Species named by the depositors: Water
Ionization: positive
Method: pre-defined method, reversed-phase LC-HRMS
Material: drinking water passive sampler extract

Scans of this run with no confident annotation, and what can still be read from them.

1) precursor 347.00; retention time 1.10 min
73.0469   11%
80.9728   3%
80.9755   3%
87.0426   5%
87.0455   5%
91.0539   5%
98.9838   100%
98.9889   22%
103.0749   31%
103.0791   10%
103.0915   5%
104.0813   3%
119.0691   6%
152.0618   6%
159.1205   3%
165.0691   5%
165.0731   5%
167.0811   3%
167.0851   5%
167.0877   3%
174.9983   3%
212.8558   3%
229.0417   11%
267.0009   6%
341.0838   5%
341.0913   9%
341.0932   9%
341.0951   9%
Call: Likely inorganic or metal-containing ion. A better scan would help confirm this. (p = 0.78)

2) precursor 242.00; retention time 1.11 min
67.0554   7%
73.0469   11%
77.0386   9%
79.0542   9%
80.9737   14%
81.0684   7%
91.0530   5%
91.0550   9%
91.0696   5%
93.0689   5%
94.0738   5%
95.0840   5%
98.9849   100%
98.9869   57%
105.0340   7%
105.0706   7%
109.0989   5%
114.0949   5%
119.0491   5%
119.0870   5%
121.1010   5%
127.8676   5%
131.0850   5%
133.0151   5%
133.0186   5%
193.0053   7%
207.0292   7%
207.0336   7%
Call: Likely inorganic or metal-containing ion. A better scan would help confirm this. (p = 0.78)

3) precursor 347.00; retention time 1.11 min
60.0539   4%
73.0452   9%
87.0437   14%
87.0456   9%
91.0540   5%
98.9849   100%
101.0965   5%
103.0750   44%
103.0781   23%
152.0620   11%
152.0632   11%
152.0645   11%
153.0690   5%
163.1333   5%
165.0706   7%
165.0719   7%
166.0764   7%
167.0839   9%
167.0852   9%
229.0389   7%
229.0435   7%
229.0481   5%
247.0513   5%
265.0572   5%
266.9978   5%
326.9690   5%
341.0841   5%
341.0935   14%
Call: Likely inorganic or metal-containing ion. A better scan would help confirm this. (p = 0.78)

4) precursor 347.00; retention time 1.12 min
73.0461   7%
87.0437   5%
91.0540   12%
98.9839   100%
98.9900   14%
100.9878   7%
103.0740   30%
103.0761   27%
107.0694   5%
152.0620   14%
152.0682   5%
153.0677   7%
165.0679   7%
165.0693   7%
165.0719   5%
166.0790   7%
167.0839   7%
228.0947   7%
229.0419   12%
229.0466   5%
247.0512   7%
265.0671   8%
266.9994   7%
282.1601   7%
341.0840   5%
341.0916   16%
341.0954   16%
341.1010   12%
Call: Likely inorganic or metal-containing ion. A better scan would help confirm this. (p = 0.78)

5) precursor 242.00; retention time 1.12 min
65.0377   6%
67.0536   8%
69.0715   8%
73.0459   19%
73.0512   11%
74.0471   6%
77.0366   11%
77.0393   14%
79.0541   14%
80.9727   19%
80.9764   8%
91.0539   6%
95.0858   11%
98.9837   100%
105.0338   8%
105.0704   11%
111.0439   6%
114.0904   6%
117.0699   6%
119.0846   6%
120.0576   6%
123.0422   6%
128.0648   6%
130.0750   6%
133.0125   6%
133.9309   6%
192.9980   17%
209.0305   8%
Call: Likely inorganic or metal-containing ion. A better scan would help confirm this. (p = 0.78)

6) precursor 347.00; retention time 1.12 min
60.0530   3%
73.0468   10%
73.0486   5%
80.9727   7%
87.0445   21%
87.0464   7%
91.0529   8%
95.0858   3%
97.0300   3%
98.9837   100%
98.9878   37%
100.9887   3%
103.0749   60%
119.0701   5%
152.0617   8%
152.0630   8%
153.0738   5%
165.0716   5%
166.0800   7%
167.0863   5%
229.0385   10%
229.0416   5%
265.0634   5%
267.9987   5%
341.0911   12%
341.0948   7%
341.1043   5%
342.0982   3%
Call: Likely inorganic or metal-containing ion. A better scan would help confirm this. (p = 0.78)

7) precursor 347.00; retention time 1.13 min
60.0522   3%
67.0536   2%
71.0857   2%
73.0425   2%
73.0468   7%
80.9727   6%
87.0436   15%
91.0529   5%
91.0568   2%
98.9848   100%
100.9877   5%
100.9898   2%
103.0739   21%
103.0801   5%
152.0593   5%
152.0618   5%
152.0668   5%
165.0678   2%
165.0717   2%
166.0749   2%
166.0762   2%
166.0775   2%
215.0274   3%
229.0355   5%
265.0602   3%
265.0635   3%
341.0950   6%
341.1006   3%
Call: Likely inorganic or metal-containing ion. A better scan would help confirm this. (p = 0.78)

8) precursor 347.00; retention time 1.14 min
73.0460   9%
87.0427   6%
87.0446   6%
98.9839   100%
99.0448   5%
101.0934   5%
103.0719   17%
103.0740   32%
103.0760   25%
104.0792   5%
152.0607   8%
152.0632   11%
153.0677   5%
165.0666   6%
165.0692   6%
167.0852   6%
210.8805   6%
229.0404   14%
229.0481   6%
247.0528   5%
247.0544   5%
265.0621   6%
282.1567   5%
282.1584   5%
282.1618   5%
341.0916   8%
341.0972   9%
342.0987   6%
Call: Likely inorganic or metal-containing ion. A better scan would help confirm this. (p = 0.78)

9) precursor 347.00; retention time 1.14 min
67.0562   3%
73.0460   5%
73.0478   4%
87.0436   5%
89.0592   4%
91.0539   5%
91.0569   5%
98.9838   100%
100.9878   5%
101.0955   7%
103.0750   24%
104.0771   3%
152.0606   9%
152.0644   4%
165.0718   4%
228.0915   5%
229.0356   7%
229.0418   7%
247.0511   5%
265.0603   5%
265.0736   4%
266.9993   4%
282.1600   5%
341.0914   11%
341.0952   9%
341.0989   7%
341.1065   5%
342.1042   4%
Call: Likely inorganic or metal-containing ion. A better scan would help confirm this. (p = 0.78)

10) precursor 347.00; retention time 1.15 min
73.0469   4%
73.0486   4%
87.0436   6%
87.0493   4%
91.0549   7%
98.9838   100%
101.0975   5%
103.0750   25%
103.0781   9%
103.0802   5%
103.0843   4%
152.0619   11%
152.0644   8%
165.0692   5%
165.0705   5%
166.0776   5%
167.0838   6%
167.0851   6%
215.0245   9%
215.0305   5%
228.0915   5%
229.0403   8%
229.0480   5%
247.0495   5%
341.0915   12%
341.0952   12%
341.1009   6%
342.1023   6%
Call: Likely inorganic or metal-containing ion. A better scan would help confirm this. (p = 0.78)

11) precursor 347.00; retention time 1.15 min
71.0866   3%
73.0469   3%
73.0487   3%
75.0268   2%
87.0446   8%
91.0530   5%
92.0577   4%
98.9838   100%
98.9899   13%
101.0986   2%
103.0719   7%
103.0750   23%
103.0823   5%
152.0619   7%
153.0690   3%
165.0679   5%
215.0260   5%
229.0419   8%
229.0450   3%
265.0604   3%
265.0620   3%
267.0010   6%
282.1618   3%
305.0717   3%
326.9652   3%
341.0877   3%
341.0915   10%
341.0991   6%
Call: Likely inorganic or metal-containing ion. A better scan would help confirm this. (p = 0.78)

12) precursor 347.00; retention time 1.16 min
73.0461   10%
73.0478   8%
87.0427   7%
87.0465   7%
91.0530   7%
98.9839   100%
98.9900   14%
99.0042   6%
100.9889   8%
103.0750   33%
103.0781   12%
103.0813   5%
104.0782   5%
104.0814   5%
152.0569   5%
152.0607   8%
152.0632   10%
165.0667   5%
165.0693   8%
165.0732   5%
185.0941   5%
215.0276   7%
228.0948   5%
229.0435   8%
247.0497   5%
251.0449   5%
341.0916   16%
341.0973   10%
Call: Likely inorganic or metal-containing ion. A better scan would help confirm this. (p = 0.78)

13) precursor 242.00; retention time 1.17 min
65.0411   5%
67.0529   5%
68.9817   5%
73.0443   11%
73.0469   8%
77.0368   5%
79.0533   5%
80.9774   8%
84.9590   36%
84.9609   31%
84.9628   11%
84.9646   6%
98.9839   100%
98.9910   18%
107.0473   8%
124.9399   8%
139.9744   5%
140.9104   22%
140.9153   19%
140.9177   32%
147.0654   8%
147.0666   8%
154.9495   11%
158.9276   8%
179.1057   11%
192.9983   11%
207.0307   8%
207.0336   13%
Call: Likely inorganic or metal-containing ion. A better scan would help confirm this. (p = 0.78)

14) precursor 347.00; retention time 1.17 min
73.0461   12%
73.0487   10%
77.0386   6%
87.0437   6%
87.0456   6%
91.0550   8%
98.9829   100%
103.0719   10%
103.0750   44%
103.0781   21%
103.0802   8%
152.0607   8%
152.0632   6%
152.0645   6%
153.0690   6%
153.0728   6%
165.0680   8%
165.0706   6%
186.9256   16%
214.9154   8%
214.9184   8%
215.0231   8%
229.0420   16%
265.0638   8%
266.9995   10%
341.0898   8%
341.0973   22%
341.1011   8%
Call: Likely inorganic or metal-containing ion. A better scan would help confirm this. (p = 0.78)

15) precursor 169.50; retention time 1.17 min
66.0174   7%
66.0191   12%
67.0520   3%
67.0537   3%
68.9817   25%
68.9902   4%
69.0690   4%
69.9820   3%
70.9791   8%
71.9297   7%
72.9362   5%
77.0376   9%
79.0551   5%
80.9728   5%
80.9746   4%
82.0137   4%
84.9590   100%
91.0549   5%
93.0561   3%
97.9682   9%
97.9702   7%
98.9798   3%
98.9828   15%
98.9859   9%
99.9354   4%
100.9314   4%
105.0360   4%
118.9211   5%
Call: Likely inorganic or metal-containing ion. (p = 0.80)

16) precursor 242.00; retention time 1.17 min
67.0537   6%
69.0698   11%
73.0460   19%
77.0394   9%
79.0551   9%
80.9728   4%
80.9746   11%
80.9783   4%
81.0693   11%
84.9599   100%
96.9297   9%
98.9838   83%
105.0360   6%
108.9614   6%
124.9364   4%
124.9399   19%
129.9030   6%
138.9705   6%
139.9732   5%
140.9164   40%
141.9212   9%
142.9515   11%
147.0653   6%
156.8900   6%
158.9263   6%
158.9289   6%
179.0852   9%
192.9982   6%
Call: Likely inorganic or metal-containing ion. (p = 0.65)

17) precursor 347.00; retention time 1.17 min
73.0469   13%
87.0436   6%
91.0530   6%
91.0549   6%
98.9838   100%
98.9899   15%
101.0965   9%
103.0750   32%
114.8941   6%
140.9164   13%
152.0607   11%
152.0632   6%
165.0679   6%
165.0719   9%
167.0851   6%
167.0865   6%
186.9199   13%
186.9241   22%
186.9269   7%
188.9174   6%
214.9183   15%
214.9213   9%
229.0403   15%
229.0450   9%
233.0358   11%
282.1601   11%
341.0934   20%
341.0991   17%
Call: Likely inorganic or metal-containing ion. A better scan would help confirm this. (p = 0.78)

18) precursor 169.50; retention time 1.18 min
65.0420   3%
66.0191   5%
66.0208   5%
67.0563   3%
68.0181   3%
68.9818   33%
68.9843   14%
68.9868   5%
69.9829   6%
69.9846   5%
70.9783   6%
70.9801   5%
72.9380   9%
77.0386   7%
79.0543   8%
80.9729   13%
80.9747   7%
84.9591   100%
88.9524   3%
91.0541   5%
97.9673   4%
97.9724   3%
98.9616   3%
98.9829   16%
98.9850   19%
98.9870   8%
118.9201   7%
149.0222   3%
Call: Likely inorganic or metal-containing ion. (p = 0.80)

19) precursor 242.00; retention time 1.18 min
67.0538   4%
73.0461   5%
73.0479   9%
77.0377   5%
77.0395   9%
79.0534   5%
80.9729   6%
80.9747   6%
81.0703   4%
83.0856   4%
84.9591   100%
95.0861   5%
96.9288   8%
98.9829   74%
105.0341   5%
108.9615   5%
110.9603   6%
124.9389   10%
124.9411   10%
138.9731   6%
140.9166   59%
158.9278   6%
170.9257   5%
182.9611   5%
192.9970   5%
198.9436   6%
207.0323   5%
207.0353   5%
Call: Likely inorganic or metal-containing ion. (p = 0.80)
